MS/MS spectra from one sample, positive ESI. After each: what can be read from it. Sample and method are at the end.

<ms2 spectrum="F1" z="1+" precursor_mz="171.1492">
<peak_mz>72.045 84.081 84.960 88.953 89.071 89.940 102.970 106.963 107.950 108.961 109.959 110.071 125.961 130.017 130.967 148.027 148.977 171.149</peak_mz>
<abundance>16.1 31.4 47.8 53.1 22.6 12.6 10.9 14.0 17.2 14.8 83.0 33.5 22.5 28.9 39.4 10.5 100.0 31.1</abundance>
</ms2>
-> Composition C9H19N2O+; not identified further. A better scan would help confirm this. Some main peaks are unassigned, so the spectrum may be mixed. RT 0.2 min.

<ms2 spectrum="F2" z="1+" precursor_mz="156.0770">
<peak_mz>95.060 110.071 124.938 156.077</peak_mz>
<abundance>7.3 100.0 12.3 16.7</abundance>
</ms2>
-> [M+H]+ of C6H9N3O2, probably histidine, NC(Cc1c[nH]cn1)C(=O)O. (p = 0.83). RT 0.2 min.
Fragment ions: 95.060 C5H7N2+ (loss of CH3NO2); 110.071 C5H8N3+ histidine immonium; 156.077 precursor
Ranked candidates for C6H9N3O2 [M+H]+: 83% histidine, NC(Cc1c[nH]cn1)C(=O)O; 17% something else

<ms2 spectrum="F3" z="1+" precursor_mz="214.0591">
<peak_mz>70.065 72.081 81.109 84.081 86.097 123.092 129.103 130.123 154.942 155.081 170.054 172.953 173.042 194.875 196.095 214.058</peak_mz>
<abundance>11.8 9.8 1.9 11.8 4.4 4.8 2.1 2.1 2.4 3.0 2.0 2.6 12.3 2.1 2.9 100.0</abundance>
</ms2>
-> Tentative composition C6H13KN3O3+. A better scan would help confirm this. (p = 0.74). RT 0.3 min.
Fragment ions: 70.065 C4H8N+ (loss of C2H5KN2O3); 72.081 C4H10N+ (loss of C2H3KN2O3); 84.081 C5H10N+ (loss of CH3KN2O3); 86.097 C5H12N+ (loss of CHKN2O3); 129.103 C6H13N2O+ (loss of KNO2); 214.058 precursor
Ranked candidates for C6H13N3O3 [M+K]+: 18% Citrulline, NC(=O)NCCCC(N)C(=O)O; 82% something else

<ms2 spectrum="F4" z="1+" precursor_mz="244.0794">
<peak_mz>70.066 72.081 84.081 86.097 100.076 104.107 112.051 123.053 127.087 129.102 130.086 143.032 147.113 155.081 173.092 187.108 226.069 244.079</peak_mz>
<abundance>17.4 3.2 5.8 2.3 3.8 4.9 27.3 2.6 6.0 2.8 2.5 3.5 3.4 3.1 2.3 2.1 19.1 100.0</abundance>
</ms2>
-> C8H15NNaO6+; most likely C8H15NO6 as [M+Na]+. No structure assigned. Class: Organooxygen compounds. (p = 0.95). RT 0.3 min.
Fragment ions: 70.066 C4H8N+ (loss of C4H7NaO6); 72.081 C4H10N+ (loss of C4H5NaO6); 84.081 C5H10N+ (loss of C3H5NaO6); 86.097 C5H12N+ (loss of C3H3NaO6); 100.076 C5H10NO+ (loss of C3H5NaO5); 104.107 C5H14NO+ (loss of C3HNaO5); 130.086 C6H12NO2+ (loss of C2H3NaO4); 143.032 C4H8NaO4+ (loss of C4H7NO2); 226.069 C8H13NNaO5+ (loss of H2O); 244.079 precursor
Ranked candidates for C8H15NO6 [M+Na]+: 47% N-acetylglucosamine, CC(=O)NC1C(O)OC(CO)C(O)C1O; 7% N-Acetyl-D-Mannosamine, CC(=O)NC(C=O)C(O)C(O)C(O)CO; 7% CN(C=O)C1C(O)OC(CO)C(O)C1O; 39% something else

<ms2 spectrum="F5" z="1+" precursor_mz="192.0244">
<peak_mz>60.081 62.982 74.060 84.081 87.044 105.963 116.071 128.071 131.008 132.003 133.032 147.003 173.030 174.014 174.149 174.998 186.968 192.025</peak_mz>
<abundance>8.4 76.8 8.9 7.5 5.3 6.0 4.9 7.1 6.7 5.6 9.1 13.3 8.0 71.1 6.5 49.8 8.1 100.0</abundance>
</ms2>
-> Neutral losses: NH3 to 174.998, H2O to 174.014, CH3NO to 147.003, C5H7NO3 to 62.982. No formula scored well. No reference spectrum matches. RT 0.3 min.

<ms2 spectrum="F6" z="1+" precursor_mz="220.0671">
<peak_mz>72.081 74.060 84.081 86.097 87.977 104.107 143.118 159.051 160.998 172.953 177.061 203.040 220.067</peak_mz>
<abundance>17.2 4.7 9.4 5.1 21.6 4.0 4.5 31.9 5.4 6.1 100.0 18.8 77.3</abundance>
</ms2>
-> Neutral losses: NH3 to 203.040, HNCO to 177.061. No formula scored well. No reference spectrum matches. RT 0.3 min.

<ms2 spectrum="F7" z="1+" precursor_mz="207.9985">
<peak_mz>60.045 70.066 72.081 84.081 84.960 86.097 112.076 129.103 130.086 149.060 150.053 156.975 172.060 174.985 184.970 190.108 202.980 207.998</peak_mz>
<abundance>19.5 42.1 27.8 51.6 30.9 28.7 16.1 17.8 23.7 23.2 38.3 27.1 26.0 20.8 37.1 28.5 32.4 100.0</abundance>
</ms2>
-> Tentative composition C5H8KNNaO4+. This ion alone may not settle the call. Some main peaks are unassigned, so the spectrum may be mixed. RT 0.3 min.

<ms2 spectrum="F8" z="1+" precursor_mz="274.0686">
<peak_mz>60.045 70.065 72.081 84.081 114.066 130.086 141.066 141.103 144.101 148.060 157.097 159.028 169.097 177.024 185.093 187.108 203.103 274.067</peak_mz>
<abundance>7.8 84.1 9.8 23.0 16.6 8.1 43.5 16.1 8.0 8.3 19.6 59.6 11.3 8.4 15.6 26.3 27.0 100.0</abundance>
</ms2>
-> Composition C9H17KNO6+; not identified further. This ion alone may not settle the call. RT 0.3 min.

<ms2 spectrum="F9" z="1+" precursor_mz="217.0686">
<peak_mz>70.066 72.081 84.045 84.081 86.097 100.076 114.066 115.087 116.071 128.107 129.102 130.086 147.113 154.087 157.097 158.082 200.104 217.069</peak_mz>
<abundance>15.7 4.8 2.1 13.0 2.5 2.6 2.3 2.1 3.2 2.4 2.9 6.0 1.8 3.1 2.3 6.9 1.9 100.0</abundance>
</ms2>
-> Low-mass fragments fit 114.066 C4H8N3O+, 84.045 C4H6NO+, 70.066 C4H8N+. No formula scored well. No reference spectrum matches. RT 0.3 min.

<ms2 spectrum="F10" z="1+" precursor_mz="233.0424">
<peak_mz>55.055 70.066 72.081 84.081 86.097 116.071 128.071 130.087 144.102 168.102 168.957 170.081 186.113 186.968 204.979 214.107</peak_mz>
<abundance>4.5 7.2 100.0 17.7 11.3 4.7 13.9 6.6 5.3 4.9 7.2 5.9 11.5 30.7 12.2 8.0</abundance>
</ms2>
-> Low-mass fragments fit 128.071 C6H10NO2+, 84.081 C5H10N+, 72.081 C4H10N+, 70.066 C4H8N+. No formula scored well. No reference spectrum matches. RT 0.3 min.

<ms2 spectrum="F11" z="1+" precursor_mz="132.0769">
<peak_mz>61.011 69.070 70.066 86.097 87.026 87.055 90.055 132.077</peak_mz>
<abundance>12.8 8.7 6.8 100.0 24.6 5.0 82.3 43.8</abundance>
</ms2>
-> Composition C4H10N3O2+; not identified further. Some main peaks are unassigned, so the spectrum may be mixed. RT 0.3 min.

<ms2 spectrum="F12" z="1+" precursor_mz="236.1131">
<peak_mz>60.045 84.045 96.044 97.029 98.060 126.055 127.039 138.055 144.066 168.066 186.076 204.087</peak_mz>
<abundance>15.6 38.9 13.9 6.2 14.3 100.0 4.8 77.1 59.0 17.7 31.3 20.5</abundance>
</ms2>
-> Likely Methyl 2-acetamido-2-deoxy-glucopyranoside, COC1OC(CO)C(O)C(O)C1NC(C)=O or a close isomer (C9H17NO6, [M+H]+). (p = 0.84). RT 0.3 min.
Fragment ions: 60.045 C2H6NO+ (loss of C7H12O5); 84.045 C4H6NO+ (loss of C5H12O5); 96.044 C5H6NO+ (loss of C4H12O5); 97.029 C5H5O2+ (loss of C4H13NO4); 98.060 C5H8NO+ (loss of C4H10O5); 126.055 C6H8NO2+ (loss of C3H10O4); 127.039 C6H7O3+ (loss of C3H11NO3); 138.055 C7H8NO2+ (loss of C2H10O4); 144.066 C6H10NO3+ (loss of C3H8O3); 168.066 C8H10NO3+ (loss of CH8O3); 186.076 C8H12NO4+ (loss of CH6O2); 204.087 C8H14NO5+ (loss of CH4O)
Ranked candidates for C9H17NO6 [M+H]+: 30% Methyl 2-acetamido-2-deoxy-glucopyranoside, COC1OC(CO)C(O)C(O)C1NC(C)=O; 4% COC1OC(CO)C(O)C(NC(C)=O)C1O; 3% COC1OC(C(O)CO)C(O)C1NC(C)=O; 63% something else

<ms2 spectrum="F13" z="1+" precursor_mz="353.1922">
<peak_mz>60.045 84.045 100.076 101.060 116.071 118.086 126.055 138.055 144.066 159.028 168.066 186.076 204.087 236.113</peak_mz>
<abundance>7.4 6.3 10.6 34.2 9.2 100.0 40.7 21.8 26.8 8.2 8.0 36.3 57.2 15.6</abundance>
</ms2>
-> Candidate ion formulas, none certain: C14H29N2O8+ (score 0.55, explains 92%). Assuming C14H29N2O8+: main product ions: 236.113 C9H18NO6+, 204.087 C8H14NO5+, 186.076 C8H12NO4+, 168.066 C8H10NO3+, 144.066 C6H10NO3+, 138.055 C7H8NO2+, 126.055 C6H8NO2+, 118.086 C5H12NO2+, 116.071 C5H10NO2+, 101.060 C5H9O2+, 100.076 C5H10NO+, 84.045 C4H6NO+, 60.045 C2H6NO+. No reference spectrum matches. RT 0.3 min.

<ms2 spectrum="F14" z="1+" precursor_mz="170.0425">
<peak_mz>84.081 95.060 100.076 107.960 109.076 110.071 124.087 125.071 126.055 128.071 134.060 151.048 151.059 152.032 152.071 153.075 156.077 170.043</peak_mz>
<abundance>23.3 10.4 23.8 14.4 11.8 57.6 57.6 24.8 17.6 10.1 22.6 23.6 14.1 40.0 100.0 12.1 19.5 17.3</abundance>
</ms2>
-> Composition C5H9NNaO4+; not identified further. Some main peaks are unassigned, so the spectrum may be mixed. RT 0.3 min.

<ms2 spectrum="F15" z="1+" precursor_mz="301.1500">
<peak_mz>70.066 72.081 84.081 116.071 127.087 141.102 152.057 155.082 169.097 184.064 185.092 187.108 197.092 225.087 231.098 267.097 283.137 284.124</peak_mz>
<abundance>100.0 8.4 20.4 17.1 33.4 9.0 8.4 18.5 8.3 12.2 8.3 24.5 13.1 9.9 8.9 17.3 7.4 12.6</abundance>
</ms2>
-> C12H21N4O5+; most likely C12H20N4O5 as [M+H]+. No structure assigned. A better scan would help confirm this. (p = 0.87). RT 0.3 min.
Fragment ions: 70.066 C4H8N+; 72.081 C4H10N+; 84.081 C5H10N+; 116.071 C5H10NO2+ (loss of C7H11N3O3); 127.087 C6H11N2O+ (loss of C6H10N2O4); 141.102 C7H13N2O+ (loss of C5H8N2O4); 155.082 C7H11N2O2+ (loss of C5H10N2O3); 169.097 C8H13N2O2+ (loss of C4H8N2O3); 184.064 C11H8N2O+•; 185.092 C8H13N2O3+ (loss of C4H8N2O2); 187.108 C8H15N2O3+ (loss of C4H6N2O2); 197.092 C9H13N2O3+ (loss of C3H8N2O2); 225.087 C10H13N2O4+ (loss of C2H8N2O); 231.098 C9H15N2O5+ (loss of C3H6N2); 284.124 C12H18N3O5+ (loss of NH3)

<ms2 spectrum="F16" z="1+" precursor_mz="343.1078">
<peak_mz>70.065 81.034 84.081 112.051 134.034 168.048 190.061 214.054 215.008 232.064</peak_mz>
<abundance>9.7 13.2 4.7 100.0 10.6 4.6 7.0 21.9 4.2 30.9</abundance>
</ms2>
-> C13H19N4O5S+; most likely C13H18N4O5S as [M+H]+. No structure assigned. (p = 0.84). RT 0.3 min.
Fragment ions: 70.065 C4H8N+; 81.034 C5H5O+; 84.081 C5H10N+; 112.051 C4H6N3O+; 168.048 C8H10NOS+ (loss of C5H9N3O4); 190.061 C9H8N3O2+ (loss of C4H11NO3S); 214.054 C9H12NO3S+ (loss of C4H7N3O2); 232.064 C9H14NO4S+ (loss of C4H5N3O)
Ranked candidates for C13H18N4O5S [M+H]+: 44% Nc1ccn(C2OC(CSCCC(N)C(=O)O)=CC2O)c(=O)n1; 56% something else

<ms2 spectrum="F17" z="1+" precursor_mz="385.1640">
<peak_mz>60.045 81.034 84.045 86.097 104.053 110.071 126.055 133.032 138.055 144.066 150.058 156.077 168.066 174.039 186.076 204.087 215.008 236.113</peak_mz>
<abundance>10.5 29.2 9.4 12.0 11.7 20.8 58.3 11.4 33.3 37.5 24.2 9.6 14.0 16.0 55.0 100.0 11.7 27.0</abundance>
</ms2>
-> Low-mass fragments fit 168.066 C8H10NO3+, 144.066 C6H10NO3+, 138.055 C7H8NO2+, 126.055 C6H8NO2+, 86.097 C5H12N+, 84.045 C4H6NO+, 81.034 C5H5O+, 60.045 C2H6NO+. No formula scored well. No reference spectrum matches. RT 0.3 min.

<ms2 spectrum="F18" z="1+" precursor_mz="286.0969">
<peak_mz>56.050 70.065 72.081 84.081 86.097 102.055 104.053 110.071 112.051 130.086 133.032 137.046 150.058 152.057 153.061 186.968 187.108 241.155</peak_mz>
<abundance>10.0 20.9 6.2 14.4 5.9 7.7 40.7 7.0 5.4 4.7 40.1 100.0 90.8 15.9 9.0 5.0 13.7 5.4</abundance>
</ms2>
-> Low-mass fragments fit 102.055 C4H8NO2+, 86.097 C5H12N+, 84.081 C5H10N+, 72.081 C4H10N+, 70.065 C4H8N+, 56.050 C3H6N+. No formula scored well. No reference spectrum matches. RT 0.3 min.

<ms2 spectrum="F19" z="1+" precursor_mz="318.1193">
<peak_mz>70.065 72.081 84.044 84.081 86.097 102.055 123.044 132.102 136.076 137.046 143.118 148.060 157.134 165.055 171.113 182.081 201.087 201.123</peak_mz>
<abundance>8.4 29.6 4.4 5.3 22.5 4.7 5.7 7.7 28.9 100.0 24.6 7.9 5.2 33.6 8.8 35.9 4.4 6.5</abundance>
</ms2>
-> Low-mass fragments fit 86.097 C5H12N+, 84.081 C5H10N+, 72.081 C4H10N+, 70.065 C4H8N+. No formula scored well. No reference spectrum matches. RT 0.3 min.

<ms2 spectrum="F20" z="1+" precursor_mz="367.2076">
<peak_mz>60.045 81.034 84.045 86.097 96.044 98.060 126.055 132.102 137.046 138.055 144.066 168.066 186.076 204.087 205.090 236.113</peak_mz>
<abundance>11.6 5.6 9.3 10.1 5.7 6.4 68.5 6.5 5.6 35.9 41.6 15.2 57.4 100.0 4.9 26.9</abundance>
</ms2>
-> Low-mass fragments fit 144.066 C6H10NO3+, 86.097 C5H12N+, 84.045 C4H6NO+, 81.034 C5H5O+, 60.045 C2H6NO+. Candidate ion formulas, none certain: C15H31N2O8+ (score 0.29, explains 89%). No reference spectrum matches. RT 0.4 min.

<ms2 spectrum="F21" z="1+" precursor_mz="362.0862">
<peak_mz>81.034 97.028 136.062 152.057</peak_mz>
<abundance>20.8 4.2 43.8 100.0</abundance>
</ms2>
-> Tentative composition C11H17N5O7P+. (p = 0.57). RT 0.4 min.
Fragment ions: 81.034 C5H5O+; 97.028 C5H5O2+; 136.062 C5H6N5+; 152.057 C5H6N5O+
Ranked candidates for C11H16N5O7P [M+H]+: 30% COP(=O)(O)OC1C(CO)OC(n2cnc3c(N)ncnc32)C1O; 3% COP(=O)(O)OCC1OC(n2cnc3c(N)ncnc32)C(O)C1O; 67% something else

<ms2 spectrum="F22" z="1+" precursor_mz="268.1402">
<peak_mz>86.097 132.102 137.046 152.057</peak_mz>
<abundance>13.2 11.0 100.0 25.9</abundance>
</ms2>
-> C11H18N5O3+; most likely C11H17N5O3 as [M+H]+. No structure assigned. Class: Carboxylic acids and derivatives. (p = 0.88). RT 0.4 min.
Fragment ions: 86.097 C5H12N+ (loss of C6H6N4O3); 132.102 C6H14NO2+ (loss of C5H4N4O); 137.046 C5H5N4O+ (loss of C6H13NO2); 152.057 C5H6N5O+ (loss of C6H12O2)

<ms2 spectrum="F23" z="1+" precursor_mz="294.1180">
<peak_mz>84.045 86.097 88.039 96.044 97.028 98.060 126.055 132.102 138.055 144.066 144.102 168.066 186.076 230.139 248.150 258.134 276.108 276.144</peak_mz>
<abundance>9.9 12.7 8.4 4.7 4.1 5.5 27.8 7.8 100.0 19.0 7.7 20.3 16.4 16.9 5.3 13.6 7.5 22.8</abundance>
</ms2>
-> [M+H]+ of C11H19NO8; best candidate, uncertain: N-Acetylmuramic Acid, CC(=O)NC1C(O)OC(CO)C(O)C1OC(C)C(=O)O. (p = 0.62). RT 0.4 min.
Fragment ions: 84.045 C4H6NO+; 86.097 C5H12N+; 88.039 C3H6NO2+; 96.044 C5H6NO+ (loss of C6H14O7); 97.028 C5H5O2+ (loss of C6H15NO6); 98.060 C5H8NO+ (loss of C6H12O7); 126.055 C6H8NO2+ (loss of C5H12O6); 132.102 C6H14NO2+ (loss of C5H6O6); 138.055 C7H8NO2+ (loss of C4H12O6); 144.066 C6H10NO3+ (loss of C5H10O5); 144.102 C7H14NO2+ (loss of C4H6O6); 168.066 C8H10NO3+ (loss of C3H10O5); 186.076 C8H12NO4+ (loss of C3H8O4); 276.108 C11H18NO7+ (loss of H2O)
Ranked candidates for C11H19NO8 [M+H]+: 69% N-Acetylmuramic Acid, CC(=O)NC1C(O)OC(CO)C(O)C1OC(C)C(=O)O; 31% something else

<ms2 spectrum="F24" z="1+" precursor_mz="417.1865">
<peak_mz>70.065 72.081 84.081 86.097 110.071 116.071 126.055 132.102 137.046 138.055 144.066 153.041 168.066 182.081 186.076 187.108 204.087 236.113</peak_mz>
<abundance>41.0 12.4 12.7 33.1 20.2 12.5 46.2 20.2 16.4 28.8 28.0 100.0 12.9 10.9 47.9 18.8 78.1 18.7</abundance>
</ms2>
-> Low-mass fragments fit 144.066 C6H10NO3+, 138.055 C7H8NO2+, 132.102 C6H14NO2+, 126.055 C6H8NO2+, 116.071 C5H10NO2+, 86.097 C5H12N+, 84.081 C5H10N+, 72.081 C4H10N+, 70.065 C4H8N+. No formula scored well. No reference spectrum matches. RT 0.4 min.

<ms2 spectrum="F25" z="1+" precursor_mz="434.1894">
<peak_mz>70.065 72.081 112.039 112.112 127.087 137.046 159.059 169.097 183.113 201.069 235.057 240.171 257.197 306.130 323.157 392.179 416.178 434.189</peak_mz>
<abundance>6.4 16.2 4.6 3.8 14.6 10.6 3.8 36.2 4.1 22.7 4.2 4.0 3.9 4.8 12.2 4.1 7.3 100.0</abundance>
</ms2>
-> C17H32N5O4S2+; most likely C17H31N5O4S2 as [M+H]+. No structure assigned. (p = 0.87). RT 0.4 min.
Fragment ions: 70.065 C4H8N+; 72.081 C4H10N+; 112.039 C5H6NO2+; 112.112 C7H14N+; 127.087 C6H11N2O+; 159.059 C6H11N2OS+; 169.097 C8H13N2O2+; 183.113 C9H15N2O2+; 240.171 C12H22N3O2+ (loss of C5H10N2O2S2); 257.197 C12H25N4O2+ (loss of C5H7NO2S2); 306.130 C12H24N3O2S2+ (loss of C5H8N2O2); 323.157 C12H27N4O2S2+ (loss of C5H5NO2); 392.179 C15H30N5O3S2+ (loss of C2H2O); 416.178 C17H30N5O3S2+ (loss of H2O); 434.189 precursor
